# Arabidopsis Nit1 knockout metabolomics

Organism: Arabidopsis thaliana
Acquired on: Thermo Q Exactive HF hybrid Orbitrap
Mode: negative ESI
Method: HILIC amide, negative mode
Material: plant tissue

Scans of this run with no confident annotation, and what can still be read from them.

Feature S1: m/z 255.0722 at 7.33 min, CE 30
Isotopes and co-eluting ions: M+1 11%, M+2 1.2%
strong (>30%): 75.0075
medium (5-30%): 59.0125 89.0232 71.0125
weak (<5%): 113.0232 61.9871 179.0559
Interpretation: Ion formula probably C8H15O9-. Confidence 0.81.
Annotated peaks: m/z 59.0125 C2H3O2-; m/z 71.0125 C3H3O2-; m/z 75.0075 C2H3O3-; m/z 89.0232 C3H5O3-
Possible structures for C8H16O9 [M-H]- (probability): 0.19 O=C(CO)OC(O)C(O)C(O)C(O)C(O)CO; 0.08 2,3,4,5,6,7,8-heptahydroxyoctanoic acid, O=C(O)C(O)C(O)C(O)C(O)C(O)C(O)CO; 0.07 2-[(2R,3S,4R,5R)-1,2,3,4,5,6-hexahydroxyhexoxy]acetic acid, O=C(O)COC(O)C(O)C(O)C(O)C(O)CO; 0.66 none of these

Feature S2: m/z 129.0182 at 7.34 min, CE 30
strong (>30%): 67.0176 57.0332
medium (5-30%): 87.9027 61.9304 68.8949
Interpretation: Ion formula C5H5O4-; adduct and structure open. A better scan would help confirm this. Confidence 0.94. The spectrum may be mixed.
Annotated peaks: m/z 57.0332 C3H5O- (C2O3 lost); m/z 67.0176 C4H3O- (CH2O3 lost)

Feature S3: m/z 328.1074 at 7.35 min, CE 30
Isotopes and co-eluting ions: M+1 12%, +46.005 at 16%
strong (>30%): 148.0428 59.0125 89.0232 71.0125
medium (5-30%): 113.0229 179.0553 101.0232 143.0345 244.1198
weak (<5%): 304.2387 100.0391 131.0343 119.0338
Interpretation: Ranked ion formulas (unconfirmed): C11H22NO8S-, score 0.39; C11H24NO6P2-, score 0.31. Precursor loses C6H12O6 to 148.0428. Low-mass fragments fit 113.0229 C5H5O3-, 101.0232 C4H5O3-, 89.0232 C3H5O3-, 71.0125 C3H3O2-, 59.0125 C2H3O2-. Often a marker: 113.0229 (hexuronic acid or hexose fragment), 89.0232 (lactate); isomers are possible.

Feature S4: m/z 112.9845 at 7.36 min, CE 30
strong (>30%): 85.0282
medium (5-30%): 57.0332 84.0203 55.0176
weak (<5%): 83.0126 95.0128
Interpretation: Unknown. The spectrum may be mixed.

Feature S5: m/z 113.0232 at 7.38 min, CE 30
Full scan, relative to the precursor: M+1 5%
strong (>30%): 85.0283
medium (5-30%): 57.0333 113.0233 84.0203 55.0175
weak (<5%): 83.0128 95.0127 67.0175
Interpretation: Likely formula C5H6O3 ([M-H]-, ion C5H5O3-). Confidence 0.86.
Annotated peaks: m/z 55.0175 C3H3O- (C2H2O2 lost); m/z 57.0333 C3H5O- (C2O2 lost); m/z 85.0283 C4H5O2- (CO lost); m/z 113.0233 precursor
Possible structures for C5H6O3 [M-H]- (probability): 0.39 CC1=C(O)C(=O)CO1; 0.06 2-methyloxolane-3,4-dione, CC1OCC(=O)C1=O; 0.04 3-hydroxy-2H-pyran-5-one, O=C1C=C(O)COC1; 0.51 none of these

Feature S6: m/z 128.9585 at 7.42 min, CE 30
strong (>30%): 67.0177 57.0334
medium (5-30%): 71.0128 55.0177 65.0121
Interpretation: Unassigned.

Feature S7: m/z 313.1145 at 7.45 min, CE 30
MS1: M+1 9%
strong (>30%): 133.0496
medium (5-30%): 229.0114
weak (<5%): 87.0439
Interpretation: Ion formula probably C11H21O10-. A better scan would help confirm this. Confidence 0.80.
Annotated peaks: m/z 133.0496 C5H9O4-

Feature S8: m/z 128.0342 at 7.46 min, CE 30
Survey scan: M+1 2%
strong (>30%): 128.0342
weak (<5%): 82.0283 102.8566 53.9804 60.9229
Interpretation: Ion formula C5H6NO3-; adduct and structure open. A better scan would help confirm this.

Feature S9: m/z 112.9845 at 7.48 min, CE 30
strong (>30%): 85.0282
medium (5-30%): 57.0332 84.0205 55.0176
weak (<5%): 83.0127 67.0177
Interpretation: No annotation. The spectrum may be mixed.

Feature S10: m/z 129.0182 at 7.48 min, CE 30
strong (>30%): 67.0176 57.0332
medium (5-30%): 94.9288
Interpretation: Ion formula probably C5H5O4-. Confidence 0.72. The spectrum may be mixed.
Annotated peaks: m/z 57.0332 C3H5O- (C2O3 lost); m/z 67.0176 C4H3O- (CH2O3 lost)

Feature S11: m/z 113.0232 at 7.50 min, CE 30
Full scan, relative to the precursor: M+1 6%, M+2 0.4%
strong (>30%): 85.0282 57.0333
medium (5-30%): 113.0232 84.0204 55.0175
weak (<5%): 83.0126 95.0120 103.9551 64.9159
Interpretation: Likely formula C5H6O3 ([M-H]-, ion C5H5O3-). Confidence 0.86.
Annotated peaks: m/z 55.0175 C3H3O- (C2H2O2 lost); m/z 57.0333 C3H5O- (C2O2 lost); m/z 83.0126 C4H3O2- (CH2O lost); m/z 85.0282 C4H5O2- (CO lost); m/z 113.0232 precursor
Possible structures for C5H6O3 [M-H]- (probability): 0.39 CC1=C(O)C(=O)CO1; 0.06 2-methyloxolane-3,4-dione, CC1OCC(=O)C1=O; 0.04 3-hydroxy-2H-pyran-5-one, O=C1C=C(O)COC1; 0.51 none of these

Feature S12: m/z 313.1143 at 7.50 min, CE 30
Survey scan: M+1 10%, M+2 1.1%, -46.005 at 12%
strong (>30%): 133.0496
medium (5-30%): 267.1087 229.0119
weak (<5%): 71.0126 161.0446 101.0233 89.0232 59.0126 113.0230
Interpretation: Ion formula probably C11H21O10-. Confidence 0.81.
Annotated peaks: m/z 71.0126 C3H3O2-; m/z 133.0496 C5H9O4-; m/z 161.0446 C6H9O5-

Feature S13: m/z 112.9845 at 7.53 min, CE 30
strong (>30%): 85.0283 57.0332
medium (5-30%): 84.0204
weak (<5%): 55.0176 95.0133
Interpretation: Unknown. The spectrum may be mixed.

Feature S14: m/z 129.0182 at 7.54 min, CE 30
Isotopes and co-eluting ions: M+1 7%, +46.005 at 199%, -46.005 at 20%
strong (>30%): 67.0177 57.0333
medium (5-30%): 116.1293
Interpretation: Ion formula C5H5O4-; adduct and structure open. A better scan would help confirm this. Confidence 0.91.
Annotated peaks: m/z 57.0333 C3H5O- (C2O3 lost); m/z 67.0177 C4H3O- (CH2O3 lost)

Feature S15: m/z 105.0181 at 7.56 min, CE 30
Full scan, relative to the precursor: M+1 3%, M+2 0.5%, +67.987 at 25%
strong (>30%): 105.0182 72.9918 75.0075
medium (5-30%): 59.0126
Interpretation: Ion formula probably C3H5O4-. Confidence 0.85.
Annotated peaks: m/z 59.0126 C2H3O2- (CH2O2 lost); m/z 72.9918 C2HO3- (CH4O lost); m/z 75.0075 C2H3O3- (CH2O lost); m/z 105.0182 precursor

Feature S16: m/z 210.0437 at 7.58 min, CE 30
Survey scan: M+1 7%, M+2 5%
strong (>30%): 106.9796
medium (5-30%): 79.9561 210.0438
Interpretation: Likely formula C6H13NO5S ([M-H]-, ion C6H12NO5S-). Class: Organic sulfonic acids and derivatives. Confidence 0.75.
Annotated peaks: m/z 106.9796 C2H3O3S-; m/z 210.0438 precursor
Possible structures for C6H13NO5S [M-H]- (probability): 0.12 O=S(=O)(O)CC[N+]1([O-])CCOCC1 (in silico); 0.03 CCON(CCS(=O)(=O)O)C(C)=O (in silico); 0.85 none of these

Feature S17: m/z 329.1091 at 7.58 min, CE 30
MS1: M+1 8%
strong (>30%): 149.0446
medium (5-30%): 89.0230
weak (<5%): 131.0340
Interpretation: Precursor loses C6H12O6 to 149.0446. Low-mass fragments fit 89.0230 C3H5O3-.

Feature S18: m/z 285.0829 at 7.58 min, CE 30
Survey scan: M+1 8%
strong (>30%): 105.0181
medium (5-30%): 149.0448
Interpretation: [M-H]- of C9H18O10; a weak lead is O=C(OC(O)C(O)C(O)C(O)C(O)CO)C(O)CO or something close to it. Confidence 0.51.
Annotated peaks: m/z 105.0181 C3H5O4-; m/z 149.0448 C5H9O5-
Possible structures (probability): 0.39 O=C(OC(O)C(O)C(O)C(O)C(O)CO)C(O)CO as [M-H]-; 0.06 O=C(OCC(O)C(O)C(O)CO)C(O)CO as [M+HCOO]- (in silico); 0.05 3-(1,2,3,4,5,6-hexahydroxyhexoxy)-2-hydroxypropanoic acid, O=C(O)C(O)COC(O)C(O)C(O)C(O)C(O)CO as [M-H]-; 0.50 none of these

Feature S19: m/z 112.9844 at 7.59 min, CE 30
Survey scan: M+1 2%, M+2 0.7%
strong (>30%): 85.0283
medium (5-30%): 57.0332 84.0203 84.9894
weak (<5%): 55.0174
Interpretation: Ion formula C2F3O2-; adduct and structure open. Much of the strong signal is not assigned to this ion.
